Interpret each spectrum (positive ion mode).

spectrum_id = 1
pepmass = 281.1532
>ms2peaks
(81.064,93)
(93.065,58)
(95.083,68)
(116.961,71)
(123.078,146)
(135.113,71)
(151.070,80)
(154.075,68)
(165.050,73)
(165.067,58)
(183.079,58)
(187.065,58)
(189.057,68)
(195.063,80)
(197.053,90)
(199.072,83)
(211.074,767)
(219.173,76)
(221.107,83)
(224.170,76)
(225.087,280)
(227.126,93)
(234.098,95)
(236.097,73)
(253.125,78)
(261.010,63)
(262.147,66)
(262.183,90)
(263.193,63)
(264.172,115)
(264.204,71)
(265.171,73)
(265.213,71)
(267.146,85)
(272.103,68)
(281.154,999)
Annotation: The ion is C19H21O2+. This scan alone may not settle the call. RT 3.6 min.

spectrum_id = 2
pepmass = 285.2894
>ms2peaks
(183.175,52) [C12H23O+]
(240.231,815) [C15H30NO+ loss of C2H7N]
(241.233,120)
(268.197,48)
(285.291,999) [C17H37N2O+ (precursor)]
Annotation: Best ion formula, uncertain: C17H37N2O+. Estimated probability 0.61. RT 3.8 min.
Candidates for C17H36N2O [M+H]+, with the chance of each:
- 14% N-[3-(Dimethylamino)propyl]dodecanamide, CCCCCCCCCCCC(=O)NCCCN(C)C
- 8% N-[2-(dimethylamino)ethyl]tridecanamide, CCCCCCCCCCCCC(=O)NCCN(C)C
- 4% N-[3-(ethylamino)propyl]dodecanamide, CCCCCCCCCCCC(=O)NCCCNCC
- 74% none of these

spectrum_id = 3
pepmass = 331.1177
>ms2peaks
(121.025,331)
(149.057,667)
(150.061,59)
(165.052,999) [C9H9O3+]
(166.055,93)
Annotation: Likely formula C18H18O6 ([M+H]+, ion C18H19O6+). Class: Benzene and substituted derivatives. This scan alone may not settle the call. Estimated probability 0.92. RT 3.7 min.
Candidates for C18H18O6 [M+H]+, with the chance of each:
- 7% O=C(OCCOCCOC(=O)c1ccc(O)cc1)c1ccccc1 (in silico)
- 4% O=C(OCCOCCOC(=O)c1ccccc1O)c1ccccc1 (in silico)
- 89% none of these

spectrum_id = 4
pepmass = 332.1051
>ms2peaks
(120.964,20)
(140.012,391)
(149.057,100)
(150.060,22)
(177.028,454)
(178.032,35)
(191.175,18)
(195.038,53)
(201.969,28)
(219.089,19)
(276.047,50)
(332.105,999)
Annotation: Best ion formula, uncertain: C12H24NNaO4PS+. Another ion of the same compound would help confirm this. RT 3.6 min.

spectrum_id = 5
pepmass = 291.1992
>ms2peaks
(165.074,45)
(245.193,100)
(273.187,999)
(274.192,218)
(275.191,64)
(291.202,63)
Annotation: Neutral losses: H2O to 273.187, CH2O2 to 245.193. Tentative formulas, best first: C15H31O3S+ (score 0.55, explains 39%). The first would be C15H30O3S as [M+H]+. If C15H31O3S+: fragments: 273.187 C15H29O2S+, 245.193 C14H29OS+. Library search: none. RT 3.7 min.

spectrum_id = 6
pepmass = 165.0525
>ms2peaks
(105.029,109) [C5H6NaO+ loss of C2H4O2]
(106.033,86)
(119.084,106)
(121.026,421)
(128.976,47)
(142.042,49)
(143.030,58)
(163.024,91)
(165.051,999) [C7H10NaO3+ (precursor)]
Annotation: Likely formula C7H10O3 ([M+Na]+, ion C7H10NaO3+). This scan alone may not settle the call. Estimated probability 0.70. RT 3.7 min.
Candidates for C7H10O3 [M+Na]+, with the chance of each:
- 18% 2-Ethyl-4-Hydroxy-5-Methylfuran-3(2h)-One, CCC1OC(C)=C(O)C1=O
- 3% 5-Ethyl-3-hydroxy-4-methyl-2(5H)-furanone, (+)-, CCC1OC(=O)C(O)=C1C
- 79% none of these

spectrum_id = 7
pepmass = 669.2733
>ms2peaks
(106.039,14)
(151.108,15) [C8H16NaO+]
(169.100,18) [C13H13+]
(223.140,17)
(227.142,14)
(228.141,13)
(287.167,15)
(335.219,35)
(336.225,31)
(337.104,317)
(337.195,61)
(338.107,58)
(338.205,27)
(353.100,273)
(354.104,36)
(369.168,13) [C20H26NaO5+]
(371.175,17)
(429.186,34) [C22H30NaO7+]
(463.215,13)
(489.209,30) [C24H34NaO9+]
(490.215,23)
(549.186,13)
(549.226,65)
(550.235,21)
(609.252,132)
(610.252,83)
(667.254,16)
(667.321,40)
(667.366,31)
(667.444,14)
(669.274,999) [C30H46NaO15+ (precursor)]
Annotation: Best ion formula, uncertain: C30H46NaO15+. Estimated probability 0.69. RT 3.7 min.

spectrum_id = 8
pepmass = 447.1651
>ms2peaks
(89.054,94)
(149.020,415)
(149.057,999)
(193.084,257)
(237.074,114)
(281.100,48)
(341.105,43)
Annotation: Best ion formula, uncertain: C23H27O9+. This scan alone may not settle the call. Some main peaks are unassigned, so the spectrum may be mixed. RT 3.6 min.

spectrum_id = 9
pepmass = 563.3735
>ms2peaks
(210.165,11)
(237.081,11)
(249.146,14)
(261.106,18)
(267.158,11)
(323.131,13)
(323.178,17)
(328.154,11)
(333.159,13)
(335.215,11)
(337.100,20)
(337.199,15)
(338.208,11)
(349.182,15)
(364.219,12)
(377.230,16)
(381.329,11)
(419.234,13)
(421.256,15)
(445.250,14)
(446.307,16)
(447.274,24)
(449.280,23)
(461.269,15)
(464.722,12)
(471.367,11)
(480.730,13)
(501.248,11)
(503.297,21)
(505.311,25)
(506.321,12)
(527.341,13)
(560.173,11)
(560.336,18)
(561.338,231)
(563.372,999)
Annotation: Best ion formula, uncertain: C27H56NaO10+. Another ion of the same compound would help confirm this. RT 3.8 min.

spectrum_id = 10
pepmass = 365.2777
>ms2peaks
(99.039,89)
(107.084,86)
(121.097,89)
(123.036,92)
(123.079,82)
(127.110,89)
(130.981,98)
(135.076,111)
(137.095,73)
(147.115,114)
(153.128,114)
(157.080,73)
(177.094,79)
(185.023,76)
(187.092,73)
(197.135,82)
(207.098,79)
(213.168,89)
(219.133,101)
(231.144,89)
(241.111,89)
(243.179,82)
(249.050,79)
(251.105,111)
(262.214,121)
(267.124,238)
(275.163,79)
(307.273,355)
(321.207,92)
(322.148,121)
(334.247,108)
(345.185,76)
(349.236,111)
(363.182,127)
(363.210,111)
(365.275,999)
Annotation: Best ion formula, uncertain: C19H38N2NaO3+. This scan alone may not settle the call. RT 3.7 min.

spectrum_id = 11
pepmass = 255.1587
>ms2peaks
(81.064,65)
(82.986,87)
(105.026,139)
(111.981,59)
(133.097,62)
(135.080,87) [C9H11O+]
(135.112,90)
(137.095,167)
(139.050,74)
(149.043,108)
(149.131,62)
(151.114,96)
(151.145,170)
(163.060,49)
(164.074,68)
(165.093,80)
(165.148,62)
(175.147,87)
(176.155,62)
(177.043,56)
(177.159,59)
(190.103,53)
(193.153,173)
(194.159,59)
(195.134,999) [C10H20NaO2+ loss of C2H4O2]
(196.127,127)
(198.111,68)
(209.150,59) [C11H22NaO2+ loss of CH2O2]
(210.144,59)
(219.077,53)
(221.122,53)
(221.152,49)
(224.094,71)
(237.182,130)
(239.128,152)
Annotation: Best ion formula, uncertain: C12H24NaO4+. This scan alone may not settle the call. Estimated probability 0.90. RT 3.6 min.

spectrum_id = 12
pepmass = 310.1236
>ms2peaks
(99.038,42)
(100.016,344)
(116.013,350)
(118.028,433) [C7H4NO+]
(166.954,999) [C3H4O4PS+]
(184.966,73)
(197.998,137) [C4H9NO4PS+]
(223.019,271) [C7H12O4PS+ loss of C5H13N]
(254.060,214) [C8H17NO4PS+ loss of C4H8]
(275.201,59)
(279.084,138)
(293.211,91)
(310.123,290) [C12H25NO4PS+ (precursor)]
Annotation: Likely formula C12H24NO4PS ([M+H]+, ion C12H25NO4PS+). Estimated probability 0.82. RT 3.6 min.

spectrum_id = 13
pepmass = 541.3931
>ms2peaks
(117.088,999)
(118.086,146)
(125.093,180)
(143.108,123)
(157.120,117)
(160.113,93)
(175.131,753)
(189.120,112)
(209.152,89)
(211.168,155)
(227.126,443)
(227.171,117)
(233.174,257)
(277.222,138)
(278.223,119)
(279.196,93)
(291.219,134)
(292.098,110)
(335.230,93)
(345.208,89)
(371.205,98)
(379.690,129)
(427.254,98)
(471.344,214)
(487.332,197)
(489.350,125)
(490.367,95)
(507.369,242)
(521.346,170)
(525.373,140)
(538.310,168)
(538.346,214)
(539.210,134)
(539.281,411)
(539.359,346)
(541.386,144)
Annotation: Best ion formula, uncertain: C27H57O10+. This scan alone may not settle the call. Some main peaks are unassigned, so the spectrum may be mixed. RT 3.8 min.

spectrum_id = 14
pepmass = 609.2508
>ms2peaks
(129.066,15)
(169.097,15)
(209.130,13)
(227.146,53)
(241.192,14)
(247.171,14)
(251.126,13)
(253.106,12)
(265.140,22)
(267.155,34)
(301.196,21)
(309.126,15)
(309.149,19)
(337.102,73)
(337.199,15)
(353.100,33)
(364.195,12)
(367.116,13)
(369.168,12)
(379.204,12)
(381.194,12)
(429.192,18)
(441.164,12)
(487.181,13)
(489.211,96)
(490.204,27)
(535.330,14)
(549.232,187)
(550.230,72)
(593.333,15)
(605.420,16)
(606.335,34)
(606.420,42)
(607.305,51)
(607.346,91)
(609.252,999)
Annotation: Best ion formula, uncertain: C28H42NaO13+. This scan alone may not settle the call. RT 3.7 min.

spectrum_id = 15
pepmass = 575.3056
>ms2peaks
(171.100,223) [C9H15O3+]
(199.094,149) [C10H15O4+]
(213.108,241)
(227.126,584) [C12H19O4+]
(228.129,108)
(245.142,118)
(259.071,98)
(261.109,733) [C15H17O4+]
(262.115,125)
(275.202,102) [C18H27O2+]
(307.152,108) [C17H23O5+]
(333.204,163) [C20H29O4+]
(335.185,147) [C19H27O5+]
(335.213,172)
(337.104,999)
(338.105,304)
(351.183,141)
(351.220,100)
(363.216,145) [C21H31O5+]
(369.193,292)
(383.206,223) [C20H31O7+]
(384.209,163)
(387.201,676) [C19H31O8+]
(397.221,139) [C21H33O7+]
(401.216,580) [C20H33O8+]
(415.235,355)
(416.263,100)
(417.226,102)
(435.224,104) [C20H35O10+]
(521.314,237)
(522.296,114)
(539.286,239) [C28H43O10+ loss of 2 H2O]
(540.291,166)
(557.306,527)
(558.305,155)
(573.302,266)
Annotation: The ion is C28H47O12+. This scan alone may not settle the call. Estimated probability 0.95. RT 3.8 min.

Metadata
Source: Homo sapiens
MS platform: maXis
This injection: clinical group: healthy; material: skin
Project: DrugMetabolism
